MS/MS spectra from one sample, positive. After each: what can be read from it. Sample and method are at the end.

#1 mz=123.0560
	123.056  100.0% <precursor>
	106.023  4.0%
	105.045  4.2% <C6H5N2+ (loss of H2O)>
	99.949  3.7%
	96.045  25.4% <C5H6NO+ (loss of HCN)>
	91.056  11.0%
	81.053  4.5%
	80.090  2.1%
	80.050  98.7% <C5H6N+ (loss of HNCO)>
	79.056  3.4%
	78.033  16.3% <C5H4N+ (loss of CH3NO)>
Annotation: Likely Nicotinamide, NC(=O)c1cccnc1 (C6H6N2O, [M+H]+). Class: Pyridines and derivatives. Estimated probability 0.89. Elutes at 3.3 min.
Possible structures for C6H6N2O [M+H]+ (probability): Nicotinamide, NC(=O)c1cccnc1: 89%; none of these: 11%

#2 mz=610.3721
	610.374  3.5% <precursor>
	608.399  2.0%
	185.078  7.0%
	184.075  100.0%
	143.012  3.1%
	125.001  33.0%
	104.108  3.0%
	98.984  4.0% <H4O4P+>
	87.099  1.3%
	87.044  1.7%
	86.097  43.6% <C5H12N+>
	81.068  1.5%
Annotation: A weak lead: PC 21:1;O2, C29H56NO10P, [M+H]+. Estimated probability 0.96. Elutes at 3.1 min.

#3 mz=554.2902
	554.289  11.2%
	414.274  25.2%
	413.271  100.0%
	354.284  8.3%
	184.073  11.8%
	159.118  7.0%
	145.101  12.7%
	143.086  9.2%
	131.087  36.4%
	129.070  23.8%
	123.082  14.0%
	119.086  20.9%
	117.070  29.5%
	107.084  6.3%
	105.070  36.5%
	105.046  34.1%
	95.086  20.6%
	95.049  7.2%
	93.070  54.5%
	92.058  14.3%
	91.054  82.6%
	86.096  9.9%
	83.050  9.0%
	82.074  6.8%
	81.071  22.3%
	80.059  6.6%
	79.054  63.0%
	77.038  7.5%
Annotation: Neutral losses: C2H8NO4P to 413.271. Small ions: 129.070 C10H9+, 123.082 C8H11O+, 117.070 C9H9+, 95.086 C7H11+, 86.096 C5H12N+, 81.071 C6H9+. Formula: undetermined. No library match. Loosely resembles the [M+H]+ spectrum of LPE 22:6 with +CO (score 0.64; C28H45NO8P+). Elutes at 3.0 min.

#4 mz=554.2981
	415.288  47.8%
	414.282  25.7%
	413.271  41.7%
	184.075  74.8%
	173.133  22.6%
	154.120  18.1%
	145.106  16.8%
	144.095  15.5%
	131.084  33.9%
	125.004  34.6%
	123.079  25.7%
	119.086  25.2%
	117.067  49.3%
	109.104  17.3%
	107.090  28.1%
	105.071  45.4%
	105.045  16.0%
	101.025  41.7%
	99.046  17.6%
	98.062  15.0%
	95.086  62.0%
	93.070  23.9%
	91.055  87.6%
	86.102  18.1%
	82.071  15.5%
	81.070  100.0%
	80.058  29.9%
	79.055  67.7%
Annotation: Small ions: 91.055 C7H7+, 79.055 C6H7+. Often a marker: 91.055 (benzyl or tropylium); isomers are possible. Formula: undetermined. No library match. Elutes at 3.1 min.

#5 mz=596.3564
	596.356  4.4% <precursor>
	186.079  1.2%
	185.078  5.0%
	184.075  100.0%
	143.014  2.2%
	126.002  1.5%
	125.000  31.9%
	104.108  4.2% <C5H14NO+>
	98.985  4.9% <H4O4P+>
	87.099  1.3%
	86.097  41.2% <C5H12N+>
Annotation: Likely the lipid PC 20:1;O2 (C28H54NO10P, [M+H]+). Estimated probability 0.78. Elutes at 3.1 min.

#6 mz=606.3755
	606.372  2.9% <precursor>
	185.076  2.8%
	184.074  100.0%
	166.065  1.5%
	143.014  1.3%
	127.039  1.1%
	125.000  32.9%
	104.108  3.5%
	98.985  4.2% <H4O4P+>
	87.096  1.1%
	86.096  41.0% <C5H12N+>
	81.069  1.5%
Annotation: A weak lead: PC 22:2;O, C30H56NO9P, [M+H]+. Estimated probability 0.56. Elutes at 3.2 min.

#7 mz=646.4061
	646.410  3.0% <precursor>
	185.077  3.1%
	184.074  100.0%
	166.063  1.3%
	143.010  1.8%
	125.000  30.5%
	104.108  2.1%
	98.984  4.4% <H4O4P+>
	95.085  1.2%
	87.098  1.2%
	86.096  33.2% <C5H12N+>
	81.069  1.2%
	81.034  1.1%
Annotation: Ion formula probably C33H61NO9P+. Elutes at 3.3 min.

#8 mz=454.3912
	454.392  12.8% <precursor>
	407.319  5.6%
	397.249  5.4%
	215.181  4.7% <C16H23+>
	213.964  4.9%
	184.070  19.4%
	181.018  7.1%
	167.081  5.3%
	163.023  6.0%
	146.098  5.0% <C10H12N+>
	144.101  5.2% <C7H14NO2+>
	140.985  5.4%
	140.078  4.7%
	135.000  7.1%
	119.091  6.7%
	118.972  4.7%
	113.059  4.6% <C6H9O2+>
	101.070  4.5%
	98.985  4.5%
	95.078  4.6%
	94.947  4.9%
	87.033  5.6%
	86.036  5.9%
	85.029  100.0% <C4H5O2+>
	84.083  7.7%
	81.072  8.6%
	79.100  4.5%
	78.044  4.9%
Annotation: Ion formula probably C27H52NO4+. Class: Fatty Acyls. Estimated probability 0.80. Elutes at 3.3 min.

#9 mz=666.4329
	666.440  2.0% <precursor>
	475.337  1.5%
	186.079  1.5%
	185.076  4.2%
	184.074  100.0%
	149.132  1.2%
	143.012  2.8%
	125.000  21.1%
	111.046  1.0%
	109.067  1.1%
	104.108  1.2%
	98.983  1.9%
	95.087  1.1%
	87.100  3.1%
	86.097  28.2% <C5H12N+>
	81.034  1.3%
	79.057  1.2%
Annotation: A weak lead: PC 25:1;O2, C33H64NO10P, [M+H]+. Estimated probability 0.69. Elutes at 3.3 min.

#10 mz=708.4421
	706.458  2.2%
	300.024  1.0%
	186.078  1.2%
	185.078  5.5%
	184.075  100.0%
	143.012  2.6%
	133.065  1.6%
	131.051  1.1%
	126.006  1.6%
	125.000  18.3%
	123.082  1.1%
	119.057  1.1%
	104.107  5.4% <C5H14NO+>
	98.983  2.5%
	86.096  35.1% <C5H12N+>
	84.080  1.3%
	79.054  1.6%
Annotation: Ion formula probably C35H67NO11P+. Elutes at 3.3 min.

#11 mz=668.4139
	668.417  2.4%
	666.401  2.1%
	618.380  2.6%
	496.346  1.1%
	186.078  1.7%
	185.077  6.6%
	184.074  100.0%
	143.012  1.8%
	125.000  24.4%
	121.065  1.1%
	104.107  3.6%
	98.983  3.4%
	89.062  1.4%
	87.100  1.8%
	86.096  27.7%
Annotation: Small ions: 86.096 C5H12N+. Formula candidates: C37H59NNaO8+, score 0.18. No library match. Elutes at 3.1 min.

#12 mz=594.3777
	594.382  8.0%
	592.375  1.1%
	339.292  2.2%
	186.075  1.2%
	185.079  4.4%
	184.075  100.0%
	166.066  1.5%
	143.010  2.0%
	125.000  37.6%
	104.107  3.1%
	98.985  3.8%
	95.085  1.2%
	87.099  2.2%
	86.096  41.0% <C5H12N+>
Annotation: Likely the lipid PC 21:1;O (C29H57NO9P, [M]+). Estimated probability 0.84. Elutes at 3.2 min.

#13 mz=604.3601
	604.363  7.7% <precursor>
	543.276  1.9%
	419.278  1.7%
	185.076  5.9%
	184.074  100.0%
	143.013  2.6%
	125.000  31.1%
	104.107  2.2%
	98.984  5.5% <H4O4P+>
	95.085  1.2%
	87.096  1.5%
	86.096  40.2% <C5H12N+>
	85.030  1.4%
	81.068  1.2%
Annotation: Ion formula probably C30H55NO9P+. Class: Glycerophospholipids. Estimated probability 0.58. Elutes at 3.1 min.

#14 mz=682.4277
	682.419  1.5%
	680.406  1.4%
	679.438  1.1%
	503.375  1.1%
	341.310  1.4%
	186.084  1.2%
	185.076  5.2%
	184.074  100.0%
	143.007  1.3%
	126.001  1.1%
	125.001  26.7%
	104.106  1.6%
	98.988  1.5%
	86.096  27.6% <C5H12N+>
Annotation: Ion formula probably C33H65NO11P+. This ion alone may not settle the call. Estimated probability 0.52. Elutes at 3.3 min.

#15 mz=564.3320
	425.322  2.5%
	424.317  8.7%
	423.311  23.1% <C25H43O5+>
	390.279  2.8%
	364.228  2.4%
	313.274  2.1%
	308.301  2.8%
	292.299  3.5%
	201.081  2.0%
	185.078  10.5%
	184.074  100.0%
	159.065  4.8% <C7H11O4+>
	143.011  5.1%
	135.118  2.8%
	125.000  42.0%
	123.055  2.2%
	121.100  4.4% <C9H13+>
	104.108  10.7% <C5H14NO+>
	99.071  2.0%
	98.984  2.5%
	97.064  2.4%
	93.070  6.0% <C7H9+>
	91.052  3.1%
	87.101  2.0%
	86.096  47.7% <C5H12N+>
	85.028  18.9% <C4H5O2+>
	83.087  4.6% <C6H11+>
	79.054  5.0% <C6H7+>
Annotation: Ion formula probably C27H51NO9P+. Class: Glycerophospholipids. Estimated probability 0.76. Elutes at 3.2 min.

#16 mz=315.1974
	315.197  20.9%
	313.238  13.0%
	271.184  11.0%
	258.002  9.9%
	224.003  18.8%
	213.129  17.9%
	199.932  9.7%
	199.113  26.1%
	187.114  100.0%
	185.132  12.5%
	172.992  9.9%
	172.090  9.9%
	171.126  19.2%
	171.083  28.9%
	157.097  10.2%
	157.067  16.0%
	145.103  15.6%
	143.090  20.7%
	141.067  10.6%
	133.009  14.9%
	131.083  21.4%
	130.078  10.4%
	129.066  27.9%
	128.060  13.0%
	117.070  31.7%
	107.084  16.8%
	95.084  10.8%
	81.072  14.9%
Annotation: Likely formula C20H26O3 ([M+H]+, ion C20H27O3+). Some main peaks are unassigned, so the spectrum may be mixed. Elutes at 3.0 min.

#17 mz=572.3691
	572.369  3.1% <precursor>
	569.336  1.4%
	313.278  1.9%
	258.099  1.6%
	185.077  11.1%
	184.074  100.0%
	177.114  1.4%
	143.013  3.2%
	133.085  1.7%
	133.061  1.7%
	127.005  1.8%
	125.000  50.4%
	123.116  1.4%
	123.083  2.1%
	121.067  1.4%
	119.083  1.7%
	116.997  2.5%
	105.071  2.4%
	104.107  30.6% <C5H14NO+>
	98.983  5.3%
	97.064  3.0%
	93.071  1.5%
	91.055  6.4% <C7H7+>
	89.061  3.2%
	87.099  6.6%
	86.097  71.3% <C5H12N+>
	81.071  3.7%
	79.056  3.7%
Annotation: Ion formula probably C28H56NNaO7P+. This ion alone may not settle the call. Estimated probability 0.68. Elutes at 3.1 min.

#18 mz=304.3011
	304.304  19.7%
	302.301  14.2%
	266.289  8.5%
	260.196  10.9%
	219.140  7.1%
	213.944  9.0%
	212.236  13.9% <C14H30N+ (loss of C7H8)>
	209.143  8.7%
	184.073  7.4%
	183.113  9.0%
	180.147  12.8%
	142.978  7.4%
	134.923  8.7%
	132.964  13.1%
	131.087  7.1% <C10H11+>
	123.053  9.6%
	122.105  13.4%
	117.070  8.2% <C9H9+>
	113.059  9.8%
	109.077  10.7%
	105.045  19.4%
	100.113  6.8% <C6H14N+>
	97.066  9.8%
	96.059  7.9%
	95.015  7.6%
	91.054  100.0% <C7H7+>
	83.082  10.1%
	81.069  20.8% <C6H9+>
Annotation: Ion formula probably C21H38N+. Class: Benzene and substituted derivatives. Estimated probability 0.89. Elutes at 2.9 min.

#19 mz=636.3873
	636.391  2.4% <precursor>
	495.332  1.2%
	185.078  6.7%
	184.074  100.0%
	143.010  1.7%
	125.000  30.7%
	104.108  3.1%
	98.984  1.6%
	87.101  1.7%
	86.096  35.2% <C5H12N+>
Annotation: Ion formula probably C31H59NO10P+. Elutes at 3.1 min.

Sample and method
Sample origin: Mus musculus
Instrument: maXis
Material: heart tissue
Health: uninfected control
Dataset: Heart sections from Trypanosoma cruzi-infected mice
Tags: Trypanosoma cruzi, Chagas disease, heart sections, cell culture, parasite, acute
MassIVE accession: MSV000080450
